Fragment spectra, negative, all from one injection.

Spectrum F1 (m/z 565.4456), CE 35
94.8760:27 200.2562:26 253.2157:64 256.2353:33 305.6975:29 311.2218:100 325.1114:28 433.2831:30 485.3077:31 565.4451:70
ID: Best ion formula, uncertain: C34H61O6-. A better scan would help confirm this. The spectrum may be mixed. RT = 2.8 min

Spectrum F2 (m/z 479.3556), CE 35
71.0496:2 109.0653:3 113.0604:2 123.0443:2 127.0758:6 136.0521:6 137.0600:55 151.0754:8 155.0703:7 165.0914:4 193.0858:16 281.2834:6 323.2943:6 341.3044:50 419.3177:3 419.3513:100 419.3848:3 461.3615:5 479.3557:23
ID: Ranked ion formulas (unconfirmed): C29H51O3S- (89% of fragment height); C32H47O3- (86% of fragment height). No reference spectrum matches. The spectrum may be mixed. RT = 3.5 min

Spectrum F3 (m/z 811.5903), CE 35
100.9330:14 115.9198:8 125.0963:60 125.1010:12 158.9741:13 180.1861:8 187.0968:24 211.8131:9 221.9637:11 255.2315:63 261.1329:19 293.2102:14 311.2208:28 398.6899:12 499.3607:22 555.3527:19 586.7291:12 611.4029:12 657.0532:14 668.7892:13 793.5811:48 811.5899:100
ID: Best ion formula, uncertain: C46H83O11-. RT = 3.2 min.
Annotated peaks: m/z 125.0963 C8H13O- | m/z 187.0968 C9H15O4- | m/z 255.2315 C16H31O2- | m/z 261.1329 C12H21O6- | m/z 293.2102 C18H29O3- | m/z 311.2208 C18H31O4- | m/z 499.3607 C28H51O7- | m/z 555.3527 C30H51O9- | m/z 793.5811 C46H81O10- loss of H2O | m/z 811.5899 precursor

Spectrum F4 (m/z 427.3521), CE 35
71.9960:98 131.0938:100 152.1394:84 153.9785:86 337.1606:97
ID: Best ion formula, uncertain: C24H47N2O4-. A better scan would help confirm this. Some main peaks are unassigned, so the spectrum may be mixed. RT = 3.5 min

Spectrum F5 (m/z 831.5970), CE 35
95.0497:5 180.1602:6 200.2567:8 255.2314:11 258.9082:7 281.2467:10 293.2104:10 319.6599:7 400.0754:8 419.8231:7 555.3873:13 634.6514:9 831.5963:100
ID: Best ion formula, uncertain: C47H84NaO10-. This ion alone may not settle the call. RT = 3.6 min

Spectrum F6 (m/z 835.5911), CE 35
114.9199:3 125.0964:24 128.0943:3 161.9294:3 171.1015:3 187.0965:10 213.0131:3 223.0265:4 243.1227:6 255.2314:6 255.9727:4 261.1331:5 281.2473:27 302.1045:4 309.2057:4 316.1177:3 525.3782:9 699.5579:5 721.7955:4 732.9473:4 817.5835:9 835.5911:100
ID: Losses from the precursor: H2O to 817.5835. Formula: undetermined. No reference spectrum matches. RT = 3.0 min

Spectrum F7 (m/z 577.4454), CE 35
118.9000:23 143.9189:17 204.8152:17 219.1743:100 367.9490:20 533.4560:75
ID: Losses from the precursor: CO2 to 533.4560. Ranked ion formulas (unconfirmed): C35H61O6- (52% of fragment height). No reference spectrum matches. RT = 3.8 min

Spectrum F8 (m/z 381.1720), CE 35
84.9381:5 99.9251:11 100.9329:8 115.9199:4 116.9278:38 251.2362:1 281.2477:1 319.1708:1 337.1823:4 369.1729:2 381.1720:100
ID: Probably not a sample metabolite as such: chromium adduct ion, CrC18H33O5-. RT = 2.9 min

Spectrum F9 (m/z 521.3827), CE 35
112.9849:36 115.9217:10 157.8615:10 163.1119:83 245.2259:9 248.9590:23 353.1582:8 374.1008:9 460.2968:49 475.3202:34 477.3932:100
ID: Best ion formula, uncertain: C31H53O6-. The spectrum may be mixed. RT = 3.3 min.
Annotated peaks: m/z 163.1119 C11H15O- | m/z 245.2259 C18H29- | m/z 477.3932 C30H53O4- loss of CO2

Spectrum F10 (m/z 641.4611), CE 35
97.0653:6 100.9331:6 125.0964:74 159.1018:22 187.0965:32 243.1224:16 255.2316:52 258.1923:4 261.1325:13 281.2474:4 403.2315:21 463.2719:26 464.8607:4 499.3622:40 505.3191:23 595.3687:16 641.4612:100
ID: Best ion formula, uncertain: C36H65O9-. RT = 2.7 min.
Annotated peaks: m/z 97.0653 C6H9O- | m/z 125.0964 C8H13O- | m/z 159.1018 C8H15O3- | m/z 187.0965 C9H15O4- | m/z 243.1224 C12H19O5- | m/z 255.2316 C16H31O2- | m/z 261.1325 C12H21O6- | m/z 281.2474 C18H33O2- | m/z 403.2315 C20H35O8- | m/z 499.3622 C28H51O7- loss of C8H14O2 | m/z 641.4612 precursor

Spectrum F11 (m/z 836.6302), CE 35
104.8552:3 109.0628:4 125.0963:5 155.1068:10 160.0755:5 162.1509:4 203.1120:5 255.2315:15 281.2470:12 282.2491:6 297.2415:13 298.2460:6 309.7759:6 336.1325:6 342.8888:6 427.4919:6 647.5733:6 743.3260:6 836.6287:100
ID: Composition C49H87O10-; not identified further. What was isolated is the M+1 isotope of that ion. RT = 3.7 min

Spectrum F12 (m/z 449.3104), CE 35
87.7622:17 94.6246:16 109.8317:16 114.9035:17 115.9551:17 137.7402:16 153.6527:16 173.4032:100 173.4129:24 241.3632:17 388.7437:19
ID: Best ion formula, uncertain: C27H45O3S-. This ion alone may not settle the call. Some main peaks are unassigned, so the spectrum may be mixed. RT = 2.8 min

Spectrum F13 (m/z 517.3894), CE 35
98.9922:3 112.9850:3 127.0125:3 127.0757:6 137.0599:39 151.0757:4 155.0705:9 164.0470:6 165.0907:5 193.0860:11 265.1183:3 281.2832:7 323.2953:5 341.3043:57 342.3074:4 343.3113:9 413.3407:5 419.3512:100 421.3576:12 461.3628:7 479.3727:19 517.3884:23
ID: Best ion formula, uncertain: C32H53O5-. RT = 3.4 min.
Annotated peaks: m/z 127.0757 C7H11O2- | m/z 137.0599 C8H9O2- | m/z 155.0705 C8H11O3- | m/z 165.0907 C10H13O2- | m/z 193.0860 C11H13O3- | m/z 281.2832 C19H37O- | m/z 323.2953 C21H39O2- loss of C11H14O3 | m/z 341.3043 C21H41O3- loss of C11H12O2 | m/z 413.3407 C28H45O2- loss of C4H8O3 | m/z 419.3512 C27H47O3- loss of C5H6O2 | m/z 461.3628 C29H49O4- loss of C3H4O | m/z 479.3727 C29H51O5- loss of C3H2 | m/z 517.3884 precursor

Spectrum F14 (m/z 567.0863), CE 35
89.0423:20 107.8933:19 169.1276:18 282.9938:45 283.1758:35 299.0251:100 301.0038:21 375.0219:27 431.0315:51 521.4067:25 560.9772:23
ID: Ranked ion formulas (unconfirmed): C17H27O19S- (70% of fragment height). Assuming C17H27O19S-: fragment formulas: 299.0251 C8H11O12-, 89.0423 C4H9S-. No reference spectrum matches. RT = 2.9 min

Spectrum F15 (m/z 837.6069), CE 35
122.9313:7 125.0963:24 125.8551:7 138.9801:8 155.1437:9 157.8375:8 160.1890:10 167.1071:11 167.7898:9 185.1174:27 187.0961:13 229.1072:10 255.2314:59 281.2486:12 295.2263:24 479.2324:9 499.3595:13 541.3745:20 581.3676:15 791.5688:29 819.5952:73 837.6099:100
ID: Best ion formula, uncertain: C48H85O11-. This ion alone may not settle the call. RT = 3.6 min.
Annotated peaks: m/z 125.0963 C8H13O- | m/z 155.1437 C10H19O- | m/z 167.1071 C10H15O2- | m/z 185.1174 C10H17O3- | m/z 187.0961 C9H15O4- | m/z 229.1072 C11H17O5- | m/z 255.2314 C16H31O2- | m/z 281.2486 C18H33O2- | m/z 295.2263 C18H31O3- | m/z 499.3595 C28H51O7- | m/z 541.3745 C30H53O8- | m/z 581.3676 C32H53O9- | m/z 791.5688 C46H79O10- loss of C2H6O | m/z 819.5952 C48H83O10- loss of H2O | m/z 837.6099 precursor

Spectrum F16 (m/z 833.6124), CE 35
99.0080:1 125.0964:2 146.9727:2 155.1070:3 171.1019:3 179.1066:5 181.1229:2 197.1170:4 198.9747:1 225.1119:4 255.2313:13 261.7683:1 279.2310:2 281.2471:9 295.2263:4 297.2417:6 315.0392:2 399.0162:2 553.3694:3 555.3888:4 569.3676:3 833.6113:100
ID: Best ion formula, uncertain: C49H85O10-. RT = 3.5 min.
Annotated peaks: m/z 99.0080 C4H3O3- | m/z 125.0964 C8H13O- | m/z 155.1070 C9H15O2- | m/z 171.1019 C9H15O3- | m/z 179.1066 C11H15O2- | m/z 181.1229 C11H17O2- | m/z 197.1170 C11H17O3- | m/z 225.1119 C12H17O4- | m/z 255.2313 C16H31O2- | m/z 279.2310 C18H31O2- | m/z 281.2471 C18H33O2- | m/z 295.2263 C18H31O3- | m/z 297.2417 C18H33O3- | m/z 553.3694 C31H53O8- | m/z 555.3888 C31H55O8- | m/z 569.3676 C31H53O9- | m/z 833.6113 precursor

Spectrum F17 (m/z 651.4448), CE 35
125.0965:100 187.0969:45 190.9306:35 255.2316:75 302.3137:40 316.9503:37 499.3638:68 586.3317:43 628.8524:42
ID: Best ion formula, uncertain: C37H63O9-. This ion alone may not settle the call. RT = 2.7 min.
Annotated peaks: m/z 125.0965 C8H13O- | m/z 187.0969 C9H15O4- | m/z 255.2316 C16H31O2- | m/z 499.3638 C28H51O7- loss of C9H12O2

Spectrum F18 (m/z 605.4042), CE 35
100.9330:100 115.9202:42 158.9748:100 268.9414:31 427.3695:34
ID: Best ion formula, uncertain: C35H57O8-. A better scan would help confirm this. Some main peaks are unassigned, so the spectrum may be mixed. RT = 3.0 min

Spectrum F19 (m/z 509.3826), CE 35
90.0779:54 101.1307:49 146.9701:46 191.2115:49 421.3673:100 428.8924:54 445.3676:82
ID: Composition C30H53O6-; not identified further. A better scan would help confirm this. Some main peaks are unassigned, so the spectrum may be mixed. RT = 3.4 min

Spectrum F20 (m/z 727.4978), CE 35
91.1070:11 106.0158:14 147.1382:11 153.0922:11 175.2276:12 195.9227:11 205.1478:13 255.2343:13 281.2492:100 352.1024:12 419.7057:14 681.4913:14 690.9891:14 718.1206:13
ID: Losses from the precursor: CH2O2 to 681.4913. Formula: undetermined. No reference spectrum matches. RT = 3.6 min

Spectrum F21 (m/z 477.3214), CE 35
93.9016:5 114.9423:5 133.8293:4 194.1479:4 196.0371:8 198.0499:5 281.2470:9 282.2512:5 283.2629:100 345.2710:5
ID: Best ion formula, uncertain: C28H45O6-. The spectrum may be mixed. RT = 2.9 min.
Annotated peaks: m/z 281.2470 C18H33O2- loss of C10H12O4 | m/z 283.2629 C18H35O2- loss of C10H10O4

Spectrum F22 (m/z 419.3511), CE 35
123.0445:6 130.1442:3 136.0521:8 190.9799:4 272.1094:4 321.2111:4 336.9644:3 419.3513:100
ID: Best ion formula, uncertain: C27H47O3-. This ion alone may not settle the call. The spectrum may be mixed. RT = 3.4 min

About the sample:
Organism: Homo sapiens
MS platform: Obitrap ID-X Tribrid
Time: 2-10 days (fresh, pre-placement)
Decomposition stage: Fresh
Clinical group: deceased body donor
Material: tibial bone
Method: HILIC, negative ESI, metabolomics
Study: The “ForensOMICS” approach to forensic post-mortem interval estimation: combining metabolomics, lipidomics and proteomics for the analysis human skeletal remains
